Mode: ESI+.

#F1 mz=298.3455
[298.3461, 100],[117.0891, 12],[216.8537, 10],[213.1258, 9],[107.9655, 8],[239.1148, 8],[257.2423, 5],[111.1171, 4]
Tentative composition C20H44N+. tR 410 s.

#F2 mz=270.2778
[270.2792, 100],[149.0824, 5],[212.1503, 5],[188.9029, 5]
Tentative composition C17H36NO+. Possibly formed in the source. tR 528 s.

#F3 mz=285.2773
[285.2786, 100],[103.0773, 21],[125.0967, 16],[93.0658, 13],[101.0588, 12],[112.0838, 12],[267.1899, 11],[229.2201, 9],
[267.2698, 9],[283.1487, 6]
Ion formula C18H37O2+; adduct and structure open. This scan alone may not settle the call. tR 491 s.

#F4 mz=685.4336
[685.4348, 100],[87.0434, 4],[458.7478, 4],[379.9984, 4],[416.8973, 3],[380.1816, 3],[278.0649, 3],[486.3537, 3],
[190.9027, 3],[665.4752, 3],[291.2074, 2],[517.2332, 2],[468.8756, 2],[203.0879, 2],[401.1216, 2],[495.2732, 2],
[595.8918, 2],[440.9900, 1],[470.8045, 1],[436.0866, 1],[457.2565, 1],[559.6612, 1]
Ion formula C42H63NaO4P+; adduct and structure open. Another ion of the same compound would help confirm this. tR 552 s.

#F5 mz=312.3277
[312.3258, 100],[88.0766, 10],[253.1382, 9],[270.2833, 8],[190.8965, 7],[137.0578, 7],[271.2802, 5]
Tentative composition C20H42NO+. tR 486 s.

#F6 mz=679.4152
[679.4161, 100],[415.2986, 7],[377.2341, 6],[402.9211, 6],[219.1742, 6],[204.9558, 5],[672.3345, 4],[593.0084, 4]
Ion formula C39H60NaO8+; adduct and structure open. Another ion of the same compound would help confirm this. tR 444 s.

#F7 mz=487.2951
[431.2319, 100] C25H36O4P+,[487.2961, 92] C29H44O4P+ precursor,[375.1684, 82] C21H28O4P+,[263.0461, 62],[376.1732, 43],[319.1126, 38],[432.2373, 24],[319.0796, 12],
[375.1304, 9],[264.0465, 8],[320.1158, 4],[277.2227, 4],[262.9434, 4],[393.1748, 4],[471.9379, 3],[416.1934, 3]
Tentatively CC(C)(C)c1cc2c(c(C(C)(C)C)c1)OP(=O)(O)Oc1c(cc(C(C)(C)C)cc1C(C)(C)C)C2 (C29H43O4P, [M+H]+). Class: Organic phosphoric acids and derivatives. Confidence 0.56. tR 414 s.
Structure candidates for C29H43O4P [M+H]+, most likely first: 0.56 CC(C)(C)c1cc2c(c(C(C)(C)C)c1)OP(=O)(O)Oc1c(cc(C(C)(C)C)cc1C(C)(C)C)C2; 0.03 COP1(=O)Oc2c(cc(C(C)(C)C)cc2C(C)(C)C)-c2cc(C(C)(C)C)cc(C(C)(C)C)c2O1; 0.03 CC(C)(C)c1cc(C(C)(C)C)c2cc1Cc1cc(c(C(C)(C)C)cc1C(C)(C)C)OP(=O)(O)O2; 0.38 none of these

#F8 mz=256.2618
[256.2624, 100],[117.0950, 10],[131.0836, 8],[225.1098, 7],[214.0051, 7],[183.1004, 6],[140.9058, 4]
Tentative composition C16H34NO+. This scan alone may not settle the call. tR 426 s.

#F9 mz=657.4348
[323.1836, 100] C18H27O5+,[545.3121, 66] C31H45O8+,[267.1195, 58] C14H19O5+,[489.2490, 51] C27H37O8+,[259.1711, 29] C17H23O2+,[433.1836, 27] C23H29O8+,[527.2991, 23] C31H43O7+,[490.2511, 16],
[546.3166, 16],[415.1668, 14],[416.1685, 13],[260.1646, 12],[268.1266, 10],[601.3671, 10] C35H53O8+,[163.0902, 10],[324.1690, 10],
[324.1950, 9],[471.2433, 9],[164.1133, 8],[261.1738, 8],[415.1317, 8],[183.0421, 7] C12H7O2+
Tentatively CC(C)(C)c1cc(CCC(=O)OCC(CO)(CO)COC(=O)CCc2cc(C(C)(C)C)c(O)c(C(C)(C)C)c2)cc(C(C)(C)C)c1O (C39H60O8, [M+H]+). Class: Benzene and substituted derivatives. Confidence 0.56. tR 444 s.
Structure candidates for C39H60O8 [M+H]+, most likely first: 0.56 CC(C)(C)c1cc(CCC(=O)OCC(CO)(CO)COC(=O)CCc2cc(C(C)(C)C)c(O)c(C(C)(C)C)c2)cc(C(C)(C)C)c1O; 0.04 CC(C)(C)c1cc(CCC(=O)OCC(C)(COC(=O)CCc2cc(C(C)(C)C)c(O)c(C(C)(C)C)c2)C(O)O)cc(C(C)(C)C)c1O; 0.40 none of these

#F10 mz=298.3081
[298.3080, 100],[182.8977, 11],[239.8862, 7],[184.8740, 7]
Tentative composition C19H40NO+. tR 498 s.

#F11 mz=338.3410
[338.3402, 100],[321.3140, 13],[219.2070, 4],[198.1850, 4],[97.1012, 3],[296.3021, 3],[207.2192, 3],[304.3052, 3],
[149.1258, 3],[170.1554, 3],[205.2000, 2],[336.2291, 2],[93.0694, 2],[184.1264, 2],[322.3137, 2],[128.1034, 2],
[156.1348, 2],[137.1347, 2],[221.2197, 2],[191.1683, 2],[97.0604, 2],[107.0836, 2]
A weak lead: FA 22:1 amide, C22H43NO, [M+H]+. tR 505 s.

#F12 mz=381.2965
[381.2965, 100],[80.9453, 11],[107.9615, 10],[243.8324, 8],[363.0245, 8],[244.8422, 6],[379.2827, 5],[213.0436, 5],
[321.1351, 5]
Ion formula C21H42NaO4+; adduct and structure open. Another ion of the same compound would help confirm this. tR 469 s.

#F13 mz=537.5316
[282.2779, 100] C18H36NO+,[537.5358, 58] C34H69N2O2+ precursor,[299.3067, 33] C18H39N2O+,[281.2940, 17] C18H37N2+,[283.2856, 12],[198.9195, 6],[97.0746, 6] C5H9N2+,[254.2556, 5],
[361.3167, 5],[282.1801, 5],[143.0559, 4],[283.2556, 4],[301.3031, 4],[535.2278, 4],[377.9930, 4],[252.2041, 4],
[501.2483, 4],[502.6676, 4],[310.3170, 3],[300.3100, 3]
Tentatively N-[2-(hexadecanoylamino)ethyl]hexadecanamide, CCCCCCCCCCCCCCCC(=O)NCCNC(=O)CCCCCCCCCCCCCCC or a related isomer (C34H68N2O2, [M+H]+). Class: Fatty Acyls. This scan alone may not settle the call. Confidence 0.63. tR 512 s.
Structure candidates for C34H68N2O2 [M+H]+, most likely first: 0.63 N-[2-(hexadecanoylamino)ethyl]hexadecanamide, CCCCCCCCCCCCCCCC(=O)NCCNC(=O)CCCCCCCCCCCCCCC; 0.37 none of these

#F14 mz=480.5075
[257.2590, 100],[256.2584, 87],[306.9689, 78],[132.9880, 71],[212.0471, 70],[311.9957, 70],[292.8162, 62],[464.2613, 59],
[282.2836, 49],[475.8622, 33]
Tentative composition C32H66NO+. This scan alone may not settle the call. tR 549 s.

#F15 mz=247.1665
[247.1661, 100] C12H19N6+ precursor,[124.0856, 79] C6H10N3+,[206.1122, 12],[126.0649, 4]
Tentative composition C12H19N6+. This scan alone may not settle the call. Confidence 0.90. tR 519 s.

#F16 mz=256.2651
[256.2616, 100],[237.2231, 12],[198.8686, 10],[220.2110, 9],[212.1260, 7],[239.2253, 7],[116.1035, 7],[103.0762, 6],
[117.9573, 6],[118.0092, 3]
Tentative composition C16H34NO+. This scan alone may not settle the call. tR 426 s.

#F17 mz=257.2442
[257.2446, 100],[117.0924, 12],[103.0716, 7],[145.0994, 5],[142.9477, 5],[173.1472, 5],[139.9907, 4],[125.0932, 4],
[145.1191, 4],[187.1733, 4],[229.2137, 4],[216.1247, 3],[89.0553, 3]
Tentative composition C16H33O2+. This scan alone may not settle the call. tR 457 s.

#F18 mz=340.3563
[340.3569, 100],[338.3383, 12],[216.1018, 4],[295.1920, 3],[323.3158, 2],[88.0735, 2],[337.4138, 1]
Ion formula C22H46NO+; adduct and structure open. This scan alone may not settle the call. tR 518 s.

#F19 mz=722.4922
[663.4504, 100] C42H64O4P+,[495.2648, 55] C30H40O4P+,[664.4556, 54],[551.3284, 48] C34H48O4P+,[439.2020, 45] C26H32O4P+,[607.3894, 44] C38H56O4P+,[383.1391, 34],[685.4386, 21],
[496.2711, 20],[327.0771, 19],[552.3383, 14],[608.3972, 12],[665.4534, 11],[440.2034, 11],[609.4119, 6],[384.1406, 6],
[307.1052, 5] C16H20O4P+,[385.1414, 4],[441.2168, 4],[553.3316, 3],[551.5034, 3],[251.0458, 3]
Tentative composition C44H69NO5P+. Confidence 0.58. tR 554 s.

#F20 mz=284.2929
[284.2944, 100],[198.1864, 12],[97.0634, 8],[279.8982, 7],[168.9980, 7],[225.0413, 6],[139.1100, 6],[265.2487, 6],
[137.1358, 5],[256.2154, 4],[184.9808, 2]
Tentative composition C18H38NO+. tR 466 s.

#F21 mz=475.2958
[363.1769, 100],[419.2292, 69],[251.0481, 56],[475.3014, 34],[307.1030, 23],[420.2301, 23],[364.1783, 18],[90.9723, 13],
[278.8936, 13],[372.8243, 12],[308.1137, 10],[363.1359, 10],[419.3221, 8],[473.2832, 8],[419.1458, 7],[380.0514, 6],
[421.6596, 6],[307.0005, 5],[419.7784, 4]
Ion formula C28H44O4P+; adduct and structure open. This scan alone may not settle the call. tR 431 s.

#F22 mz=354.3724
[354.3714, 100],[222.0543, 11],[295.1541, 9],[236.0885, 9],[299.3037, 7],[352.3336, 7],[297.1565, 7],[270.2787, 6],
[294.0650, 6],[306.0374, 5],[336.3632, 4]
Tentative composition C23H48NO+. This scan alone may not settle the call. tR 573 s.

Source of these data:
Sample origin: Staphylococcus aureus
MS platform: maXis
Extract: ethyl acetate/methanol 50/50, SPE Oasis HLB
Material: bacterial isolate extract
Clinical group: atopic dermatitis
Study: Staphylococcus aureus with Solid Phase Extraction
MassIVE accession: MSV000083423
